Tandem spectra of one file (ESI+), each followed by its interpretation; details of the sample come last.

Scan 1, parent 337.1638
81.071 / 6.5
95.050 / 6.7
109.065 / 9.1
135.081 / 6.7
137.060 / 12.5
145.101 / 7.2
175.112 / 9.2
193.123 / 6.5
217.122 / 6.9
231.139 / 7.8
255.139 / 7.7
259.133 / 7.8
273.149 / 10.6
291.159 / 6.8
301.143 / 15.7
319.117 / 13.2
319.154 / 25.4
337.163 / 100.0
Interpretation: Losses from the precursor: H2O to 319.154, 2 H2O to 301.143, CH2O2 + H2O to 273.149, C6H10O5 to 175.112. Fragments with one fitting formula: 109.065 C7H9O+, 95.050 C6H7O+. No formula scored well. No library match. Eluted at 5.3 min.

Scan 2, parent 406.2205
86.097 / 5.8
87.045 / 5.7 C4H7O2+
89.060 / 100.0 C4H9O2+
105.070 / 6.0 C8H9+
107.026 / 74.4 C4H8ClO+
107.086 / 5.9 C8H11+
109.065 / 12.6 C7H9O+
121.065 / 6.9 C8H9O+
123.080 / 8.0
133.086 / 66.3
151.052 / 60.2 C6H12ClO2+
177.113 / 12.6 C8H17O4+
195.078 / 33.7 C8H16ClO3+
344.191 / 9.0
371.151 / 6.0
388.177 / 7.0
389.123 / 6.8
389.196 / 35.5 C16H34ClO8+ (NH3 lost)
Interpretation: Tentatively OCCOCCOCCOCCOCCOCCOCCOCCCl (C16H33ClO8, [M+NH4]+). Likely class: Organooxygen compounds. Confidence 0.65. Eluted at 5.1 min.
Possible structures for C16H33ClO8 [M+NH4]+ (probability): OCCOCCOCCOCCOCCOCCOCCOCCCl, p=65%; none of these, p=35%

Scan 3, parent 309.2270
81.071 / 5.5 C6H9+
99.081 / 6.2 C6H11O+
115.076 / 5.4 C6H11O2+ (C9H22O4 lost)
117.091 / 100.0 C6H13O2+ (C9H20O4 lost)
121.065 / 4.6 C8H9O+ (C7H24O5 lost)
123.081 / 4.6
175.133 / 18.5 C9H19O3+ (C6H14O3 lost)
206.151 / 4.7
217.123 / 6.5
245.069 / 4.6
245.117 / 8.0
249.110 / 4.8
251.209 / 6.1
263.128 / 5.9
273.149 / 5.4
277.104 / 4.6
291.124 / 9.6
291.159 / 8.1
Interpretation: Tentatively PPG (5), CC(O)COC(C)COC(C)COC(C)COC(C)CO or a related isomer (C15H32O6, [M+H]+). Confidence 0.58. Eluted at 5.4 min.
Possible structures for C15H32O6 [M+H]+ (probability): PPG (5), CC(O)COC(C)COC(C)COC(C)COC(C)CO, p=21%; CC(O)COC(C)COCC(C)OCC(C)OCC(C)O, p=8%; CC(O)COCC(C)OC(C)COCC(C)OC(C)CO, p=3%; none of these, p=68%

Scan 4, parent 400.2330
125.060 / 13.9 C7H9O2+
157.101 / 6.6 C12H13+
163.112 / 24.5 C11H15O+
173.132 / 5.2 C13H17+
181.089 / 3.7
181.122 / 100.0 C11H17O2+
203.107 / 6.0 C13H15O2+ (C7H19NO5 lost)
209.081 / 6.6 C11H13O4+ (C9H21NO3 lost)
269.154 / 4.2 C18H21O2+ (C2H13NO5 lost)
283.169 / 7.5 C19H23O2+ (CH11NO5 lost)
293.153 / 4.4
301.180 / 5.0 C19H25O3+ (CH9NO4 lost)
311.164 / 8.5 C20H23O3+ (H11NO4 lost)
319.154 / 4.6 C18H23O5+ (C2H11NO2 lost)
329.175 / 8.5 C20H25O4+ (H9NO3 lost)
347.148 / 5.4
347.186 / 7.6 C20H27O5+ (2 H2O + NH3 lost)
365.159 / 5.1
Interpretation: Ion C20H34NO7+, likely [M+NH4]+ of C20H30O7; structure open. This scan alone may not settle the call. Confidence 0.72. Eluted at 5.3 min.

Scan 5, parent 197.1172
81.071 / 11.7 C6H9+ (C5H8O3 lost)
93.070 / 18.8 C7H9+ (C4H8O3 lost)
95.086 / 17.1 C7H11+ (C4H6O3 lost)
105.070 / 14.5 C8H9+ (C3H8O3 lost)
107.086 / 41.4 C8H11+ (C3H6O3 lost)
109.065 / 11.2 C7H9O+ (C4H8O2 lost)
109.101 / 41.2 C8H13+ (C3H4O3 lost)
119.086 / 12.3 C9H11+ (C2H6O3 lost)
123.081 / 10.3
133.101 / 41.2
135.117 / 41.6 C10H15+ (CH2O3 lost)
137.096 / 30.9 C9H13O+ (C2H4O2 lost)
139.075 / 25.3 C8H11O2+ (C3H6O lost)
151.112 / 26.2 C10H15O+ (CH2O2 lost)
155.107 / 64.9 C9H15O2+ (C2H2O lost)
161.096 / 29.5 C11H13O+ (2 H2O lost)
179.107 / 100.0 C11H15O2+ (H2O lost)
197.117 / 92.5 C11H17O3+ precursor
Interpretation: Tentatively Loliolide, CC1(C)CC(O)CC2(C)OC(=O)C=C12 (C11H16O3, [M+H]+). Confidence 0.54. Eluted at 5.5 min.
Possible structures for C11H16O3 [M+H]+ (probability): Loliolide, CC1(C)CC(O)CC2(C)OC(=O)C=C12, p=54%; 2-acetyl-4,4,6-trimethylcyclohexane-1,3-dione, CC(=O)C1C(=O)C(C)CC(C)(C)C1=O, p=3%; none of these, p=43%

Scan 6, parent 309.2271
107.086 / 11.5 C8H11+
109.065 / 11.6 C7H9O+
117.091 / 100.0 C6H13O2+ (C9H20O4 lost)
121.065 / 11.7 C8H9O+ (C7H24O5 lost)
123.081 / 10.3
133.102 / 10.1
145.102 / 9.9
157.101 / 11.9 C12H13+ (C3H20O6 lost)
161.096 / 10.7 C11H13O+ (C4H20O5 lost)
175.133 / 19.3 C9H19O3+ (C6H14O3 lost)
203.106 / 12.0
217.122 / 9.8
245.069 / 14.9
245.117 / 14.7
263.127 / 14.3
273.112 / 11.5
291.123 / 23.9
291.158 / 16.6
Interpretation: Tentatively PPG (5), CC(O)COC(C)COC(C)COC(C)COC(C)CO or a related isomer (C15H32O6, [M+H]+). Confidence 0.54. Eluted at 5.3 min.

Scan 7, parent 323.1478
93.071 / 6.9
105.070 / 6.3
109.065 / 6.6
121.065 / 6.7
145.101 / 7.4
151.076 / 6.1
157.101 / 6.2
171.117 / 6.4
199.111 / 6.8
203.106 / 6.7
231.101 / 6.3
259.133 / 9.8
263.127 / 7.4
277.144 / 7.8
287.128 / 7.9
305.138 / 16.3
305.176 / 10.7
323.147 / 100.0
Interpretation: Losses from the precursor: H2O to 305.138, 2 H2O to 287.128, CH2O2 to 277.144, CH2O2 + H2O to 259.133. Fragments with one fitting formula: 171.117 C13H15+, 157.101 C12H13+, 121.065 C8H9O+, 109.065 C7H9O+, 105.070 C8H9+, 93.071 C7H9+. No formula scored well. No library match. Eluted at 5.1 min.

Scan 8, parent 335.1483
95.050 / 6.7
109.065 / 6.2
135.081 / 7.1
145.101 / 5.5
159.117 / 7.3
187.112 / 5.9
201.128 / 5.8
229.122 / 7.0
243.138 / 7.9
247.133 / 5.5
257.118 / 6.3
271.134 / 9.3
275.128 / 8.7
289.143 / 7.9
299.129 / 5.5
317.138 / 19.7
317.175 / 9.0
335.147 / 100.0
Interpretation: Losses from the precursor: H2O to 317.138, CH2O2 to 289.143, C2H4O2 to 275.128, CH2O2 + H2O to 271.134. Fragments with one fitting formula: 159.117 C12H15+, 109.065 C7H9O+, 95.050 C6H7O+. No formula scored well. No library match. Eluted at 5.4 min.

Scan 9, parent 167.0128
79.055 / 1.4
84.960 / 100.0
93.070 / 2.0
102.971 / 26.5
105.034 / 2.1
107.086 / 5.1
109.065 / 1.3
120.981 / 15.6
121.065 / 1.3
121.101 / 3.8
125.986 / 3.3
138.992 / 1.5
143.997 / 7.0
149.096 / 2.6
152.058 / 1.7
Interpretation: Likely inorganic or metal-containing ion. Confidence 0.80. Eluted at 5.1 min.

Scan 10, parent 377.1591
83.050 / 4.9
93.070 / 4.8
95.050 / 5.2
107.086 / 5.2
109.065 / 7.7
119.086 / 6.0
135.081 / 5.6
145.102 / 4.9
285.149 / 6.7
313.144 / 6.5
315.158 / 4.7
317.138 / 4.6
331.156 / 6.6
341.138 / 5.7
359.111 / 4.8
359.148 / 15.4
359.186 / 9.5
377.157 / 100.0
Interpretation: Losses from the precursor: 2 H2O to 341.138, C2H4O2 to 317.138, CH2O2 + H2O to 313.144. Fragments with one fitting formula: 119.086 C9H11+, 109.065 C7H9O+, 107.086 C8H11+, 95.050 C6H7O+, 93.070 C7H9+, 83.050 C5H7O+. No formula scored well. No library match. Eluted at 5.2 min.

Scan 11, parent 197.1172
81.071 / 10.2 C6H9+ (C5H8O3 lost)
93.070 / 18.4 C7H9+ (C4H8O3 lost)
95.050 / 11.2 C6H7O+ (C5H10O2 lost)
95.086 / 16.5 C7H11+ (C4H6O3 lost)
105.070 / 14.7 C8H9+ (C3H8O3 lost)
107.086 / 43.4 C8H11+ (C3H6O3 lost)
109.102 / 53.7 C8H13+ (C3H4O3 lost)
125.096 / 14.1 C8H13O+ (C3H4O2 lost)
133.101 / 43.2
135.117 / 34.4 C10H15+ (CH2O3 lost)
137.060 / 11.1 C8H9O2+ (C3H8O lost)
137.096 / 30.2 C9H13O+ (C2H4O2 lost)
139.075 / 13.3 C8H11O2+ (C3H6O lost)
151.112 / 27.8 C10H15O+ (CH2O2 lost)
155.107 / 98.1 C9H15O2+ (C2H2O lost)
161.096 / 28.9 C11H13O+ (2 H2O lost)
179.107 / 93.7 C11H15O2+ (H2O lost)
197.117 / 100.0 C11H17O3+ precursor
Interpretation: Tentatively Loliolide, CC1(C)CC(O)CC2(C)OC(=O)C=C12 (C11H16O3, [M+H]+). Confidence 0.54. Eluted at 5.4 min.
Possible structures for C11H16O3 [M+H]+ (probability): Loliolide, CC1(C)CC(O)CC2(C)OC(=O)C=C12, p=54%; 2-acetyl-4,4,6-trimethylcyclohexane-1,3-dione, CC(=O)C1C(=O)C(C)CC(C)(C)C1=O, p=3%; none of these, p=43%

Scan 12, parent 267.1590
107.086 / 11.9 C8H11+ (C7H12O4 lost)
109.065 / 11.6 C7H9O+ (C8H14O3 lost)
119.086 / 15.4 C9H11+ (C6H12O4 lost)
133.101 / 15.3
149.096 / 12.1 C10H13O+ (C5H10O3 lost)
161.096 / 17.1 C11H13O+ (C4H10O3 lost)
165.055 / 14.6 C9H9O3+ (C6H14O lost)
189.127 / 15.9 C13H17O+ (C2H6O3 lost)
193.050 / 13.3
203.107 / 17.6 C13H15O2+ (C2H8O2 lost)
203.143 / 11.7 C14H19O+ (CH2O2 + H2O lost)
207.138 / 13.4 C13H19O2+ (C2H4O2 lost)
221.117 / 26.7 C13H17O3+ (C2H6O lost)
231.102 / 16.9
231.138 / 21.2 C15H19O2+ (2 H2O lost)
249.112 / 100.0
249.148 / 36.6 C15H21O3+ (H2O lost)
267.158 / 42.4 C15H23O4+ precursor
Interpretation: The ion is C15H23O4+. Confidence 1.00. Eluted at 5.6 min.

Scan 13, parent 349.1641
93.070 / 12.4 C7H9+
107.086 / 11.8 C8H11+
109.065 / 10.4 C7H9O+
119.086 / 11.7 C9H11+
145.101 / 10.0
149.096 / 12.2 C10H13O+
173.097 / 11.6 C12H13O+ (C7H12O5 lost)
215.106 / 11.2
257.153 / 11.8
281.149 / 23.8
285.148 / 14.8 C18H21O3+ (CH2O2 + H2O lost)
303.123 / 10.9 C17H19O5+ (C2H6O lost)
303.159 / 11.2 C18H23O4+ (CH2O2 lost)
313.144 / 12.1 C19H21O4+ (2 H2O lost)
331.117 / 13.1
331.154 / 27.1 C19H23O5+ (H2O lost)
331.191 / 10.5
349.163 / 100.0 C19H25O6+ precursor
Interpretation: Ion C19H25O6+, likely [M+H]+ of C19H24O6; structure open. Confidence 0.82. Eluted at 5.3 min.

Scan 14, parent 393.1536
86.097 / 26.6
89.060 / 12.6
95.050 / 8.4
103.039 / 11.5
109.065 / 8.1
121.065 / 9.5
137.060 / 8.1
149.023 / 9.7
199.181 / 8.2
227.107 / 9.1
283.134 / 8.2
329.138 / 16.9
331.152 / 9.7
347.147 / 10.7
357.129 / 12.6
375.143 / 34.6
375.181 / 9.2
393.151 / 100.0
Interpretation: Losses from the precursor: H2O to 375.143, CH2O2 + H2O to 329.138. Fragments with one fitting formula: 137.060 C8H9O2+, 121.065 C8H9O+, 109.065 C7H9O+, 103.039 C4H7O3+, 95.050 C6H7O+, 89.060 C4H9O2+, 86.097 C5H12N+. Commonly read as 89.060 (polyethylene glycol unit), 86.097 (leucine or isoleucine immonium), though other structures fit. No formula scored well. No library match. Eluted at 5.2 min.

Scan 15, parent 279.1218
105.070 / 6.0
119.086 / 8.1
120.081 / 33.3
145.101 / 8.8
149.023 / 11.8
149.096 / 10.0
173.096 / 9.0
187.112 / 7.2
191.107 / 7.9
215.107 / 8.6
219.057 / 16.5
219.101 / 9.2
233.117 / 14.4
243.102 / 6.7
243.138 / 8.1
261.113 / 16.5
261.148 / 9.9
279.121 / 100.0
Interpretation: Losses from the precursor: H2O to 261.113, CH2O2 to 233.117, C2H4O2 to 219.101, CH2O2 + H2O to 215.107. Fragments with one fitting formula: 149.096 C10H13O+, 120.081 C8H10N+, 119.086 C9H11+, 105.070 C8H9+. Commonly read as 120.081 (phenylalanine immonium), though other structures fit. No formula scored well. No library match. Eluted at 5.3 min.

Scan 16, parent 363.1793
93.070 / 5.1 C7H9+
95.050 / 4.8 C6H7O+
105.070 / 5.2 C8H9+
109.065 / 5.8 C7H9O+
121.065 / 5.1 C8H9O+
123.081 / 5.4
131.086 / 4.9 C10H11+
133.102 / 4.6
143.086 / 4.8 C11H11+
145.101 / 4.6
215.107 / 4.7 C14H15O2+ (C6H12O4 lost)
299.128 / 6.9 C18H19O4+ (C2H8O2 lost)
299.165 / 6.2 C19H23O3+ (CH2O2 + H2O lost)
317.139 / 6.9 C18H21O5+ (C2H6O lost)
327.160 / 9.7 C20H23O4+ (2 H2O lost)
345.132 / 10.6
345.171 / 16.1 C20H25O5+ (H2O lost)
363.180 / 100.0 C20H27O6+ precursor
Interpretation: Ion C20H27O6+, likely [M+H]+ of C20H26O6; structure open. Confidence 0.84. Eluted at 5.2 min.

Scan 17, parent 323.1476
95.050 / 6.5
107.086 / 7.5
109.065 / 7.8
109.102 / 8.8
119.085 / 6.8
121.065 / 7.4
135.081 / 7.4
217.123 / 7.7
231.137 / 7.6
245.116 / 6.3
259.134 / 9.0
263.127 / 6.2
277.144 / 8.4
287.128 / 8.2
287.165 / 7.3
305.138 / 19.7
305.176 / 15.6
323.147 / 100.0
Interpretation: Losses from the precursor: H2O to 305.138, 2 H2O to 287.128, CH2O2 to 277.144, C2H4O2 to 263.127. Fragments with one fitting formula: 121.065 C8H9O+, 119.085 C9H11+, 109.102 C8H13+, 109.065 C7H9O+, 107.086 C8H11+, 95.050 C6H7O+. No formula scored well. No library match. Eluted at 5.3 min.

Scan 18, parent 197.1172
83.086 / 5.6 C6H11+ (C5H6O3 lost)
85.102 / 6.7 C6H13+ (C5H4O3 lost)
93.070 / 9.5 C7H9+ (C4H8O3 lost)
95.086 / 10.2 C7H11+ (C4H6O3 lost)
107.086 / 32.0 C8H11+ (C3H6O3 lost)
109.102 / 38.7 C8H13+ (C3H4O3 lost)
111.081 / 6.3 C7H11O+ (C4H6O2 lost)
125.096 / 15.8 C8H13O+ (C3H4O2 lost)
133.101 / 19.6
135.117 / 25.4 C10H15+ (CH2O3 lost)
137.060 / 5.6 C8H9O2+ (C3H8O lost)
137.096 / 14.1 C9H13O+ (C2H4O2 lost)
139.075 / 9.3 C8H11O2+ (C3H6O lost)
151.112 / 7.3 C10H15O+ (CH2O2 lost)
155.107 / 100.0 C9H15O2+ (C2H2O lost)
161.096 / 16.5 C11H13O+ (2 H2O lost)
179.107 / 51.1 C11H15O2+ (H2O lost)
197.117 / 81.6 C11H17O3+ precursor
Interpretation: Tentatively Loliolide, CC1(C)CC(O)CC2(C)OC(=O)C=C12 (C11H16O3, [M+H]+). Confidence 0.54. Eluted at 5.2 min.
Possible structures for C11H16O3 [M+H]+ (probability): Loliolide, CC1(C)CC(O)CC2(C)OC(=O)C=C12, p=54%; 2-acetyl-4,4,6-trimethylcyclohexane-1,3-dione, CC(=O)C1C(=O)C(C)CC(C)(C)C1=O, p=3%; none of these, p=43%

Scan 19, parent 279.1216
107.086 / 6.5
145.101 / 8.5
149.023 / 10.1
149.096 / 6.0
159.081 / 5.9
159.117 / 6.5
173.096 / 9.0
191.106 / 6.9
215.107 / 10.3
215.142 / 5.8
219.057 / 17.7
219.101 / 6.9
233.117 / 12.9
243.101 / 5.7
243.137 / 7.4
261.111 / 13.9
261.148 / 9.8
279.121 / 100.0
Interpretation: Losses from the precursor: H2O to 261.111, CH2O2 to 233.117, C2H4O2 to 219.101, CH2O2 + H2O to 215.107. Fragments with one fitting formula: 159.117 C12H15+, 149.096 C10H13O+, 107.086 C8H11+. No formula scored well. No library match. Eluted at 5.2 min.

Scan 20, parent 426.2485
107.086 / 12.4 C8H11+
109.065 / 9.7 C7H9O+
119.086 / 10.7 C9H11+
121.065 / 9.7 C8H9O+
191.070 / 20.2 C11H11O3+
259.135 / 9.7
287.128 / 19.8
299.165 / 11.0 C19H23O3+ (C3H13NO4 lost)
303.159 / 55.3
327.123 / 10.2
327.160 / 15.7 C20H23O4+ (C2H13NO3 lost)
345.170 / 100.0 C20H25O5+ (C2H11NO2 lost)
363.142 / 10.5
363.180 / 59.5 C20H27O6+ (C2H9NO lost)
373.166 / 17.7
391.132 / 19.5
391.180 / 23.3
409.144 / 21.3
Interpretation: Ion C22H36NO7+, likely [M+NH4]+ of C22H32O7; structure open. Confidence 0.77. Eluted at 5.5 min.

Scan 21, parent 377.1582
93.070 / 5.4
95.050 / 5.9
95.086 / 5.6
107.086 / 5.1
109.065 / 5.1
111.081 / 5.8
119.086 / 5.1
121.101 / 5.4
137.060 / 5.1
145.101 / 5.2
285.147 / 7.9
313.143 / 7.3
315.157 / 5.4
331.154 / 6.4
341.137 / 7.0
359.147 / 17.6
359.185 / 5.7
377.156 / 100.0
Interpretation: Losses from the precursor: 2 H2O to 341.137, CH2O2 to 331.154, CH2O2 + H2O to 313.143. Fragments with one fitting formula: 119.086 C9H11+, 111.081 C7H11O+, 109.065 C7H9O+, 107.086 C8H11+, 95.086 C7H11+, 95.050 C6H7O+, 93.070 C7H9+. Tentative formulas, best first: C15H30KO8+ 0.15; C19H22N4NaO3+ 0.09. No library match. Eluted at 5.6 min.

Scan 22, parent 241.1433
107.086 / 79.1 C8H11+ (C5H10O4 lost)
119.086 / 31.2 C9H11+ (C4H10O4 lost)
121.101 / 28.8
123.081 / 29.8
125.096 / 65.0 C8H13O+ (C5H8O3 lost)
137.096 / 41.0 C9H13O+ (C4H8O3 lost)
151.087 / 24.4
159.117 / 35.7 C12H15+ (CH6O4 lost)
163.087 / 41.0
163.112 / 63.9 C11H15O+ (C2H6O3 lost)
165.091 / 29.1 C10H13O2+ (C3H8O2 lost)
177.127 / 46.0 C12H17O+ (CH2O2 + H2O lost)
181.122 / 38.4 C11H17O2+ (C2H4O2 lost)
205.122 / 81.7 C13H17O2+ (2 H2O lost)
208.084 / 27.1
223.107 / 100.0
223.132 / 83.4
241.142 / 34.7 C13H21O4+ precursor
Interpretation: Ion C13H21O4+, likely [M+H]+ of C13H20O4; structure open. Confidence 0.79. Eluted at 5.4 min.

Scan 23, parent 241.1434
95.086 / 25.8 C7H11+ (C6H10O4 lost)
107.086 / 60.4 C8H11+ (C5H10O4 lost)
119.086 / 25.8 C9H11+ (C4H10O4 lost)
121.101 / 27.1
123.081 / 24.6
125.096 / 45.8 C8H13O+ (C5H8O3 lost)
137.096 / 53.9 C9H13O+ (C4H8O3 lost)
151.087 / 26.1
155.107 / 24.7 C9H15O2+ (C4H6O2 lost)
159.117 / 28.8 C12H15+ (CH6O4 lost)
163.087 / 41.1
163.112 / 46.4 C11H15O+ (C2H6O3 lost)
181.122 / 30.8 C11H17O2+ (C2H4O2 lost)
205.122 / 52.8 C13H17O2+ (2 H2O lost)
208.084 / 28.6
223.107 / 100.0
223.132 / 56.1
241.142 / 42.3 C13H21O4+ precursor
Interpretation: Ion C13H21O4+, likely [M+H]+ of C13H20O4; structure open. Confidence 0.76. Eluted at 5.3 min.

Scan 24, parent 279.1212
81.071 / 6.2 C6H9+ (C7H11NaO5 lost)
99.045 / 5.7 C5H7O2+ (C8H13NaO3 lost)
133.101 / 5.8
145.101 / 7.6
149.023 / 9.0 C8H5O3+ (C5H15NaO2 lost)
159.080 / 5.7 C11H11O+ (C2H9NaO4 lost)
159.117 / 6.2 C12H15+ (CH5NaO5 lost)
173.096 / 6.9 C12H13O+ (CH7NaO4 lost)
177.091 / 6.4 C11H13O2+ (C2H7NaO3 lost)
187.112 / 7.5 C13H15O+ (H5NaO4 lost)
191.106 / 9.2 C12H15O2+ (CH5NaO3 lost)
215.106 / 7.9
219.057 / 15.0
219.101 / 7.4
233.116 / 9.2 C12H18NaO3+ (CH2O2 lost)
261.113 / 11.6
261.147 / 8.2
279.121 / 100.0 C13H20NaO5+ precursor
Interpretation: Ion C13H20NaO5+, likely [M+Na]+ of C13H20O5; structure open. This ion alone may not settle the call. Confidence 0.81. Eluted at 5.1 min.

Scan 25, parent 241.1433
107.086 / 79.1 C8H11+ (C5H10O4 lost)
119.086 / 29.4 C9H11+ (C4H10O4 lost)
121.101 / 26.4
123.081 / 33.2
125.096 / 57.4 C8H13O+ (C5H8O3 lost)
137.096 / 22.1 C9H13O+ (C4H8O3 lost)
151.087 / 26.2
159.117 / 34.1 C12H15+ (CH6O4 lost)
163.087 / 42.9
163.112 / 61.2 C11H15O+ (C2H6O3 lost)
165.091 / 28.7 C10H13O2+ (C3H8O2 lost)
177.127 / 38.9 C12H17O+ (CH2O2 + H2O lost)
181.122 / 36.0 C11H17O2+ (C2H4O2 lost)
205.122 / 73.9 C13H17O2+ (2 H2O lost)
208.084 / 29.2
223.107 / 100.0
223.132 / 70.7
241.142 / 31.2 C13H21O4+ precursor
Interpretation: Ion C13H21O4+, likely [M+H]+ of C13H20O4; structure open. Confidence 0.79. Eluted at 5.5 min.

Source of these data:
Source given for the study: environmental samples
Acquired on: Q Exactive
Method: DDA acquisition, positive mode
Material: seawater dissolved organic matter
Data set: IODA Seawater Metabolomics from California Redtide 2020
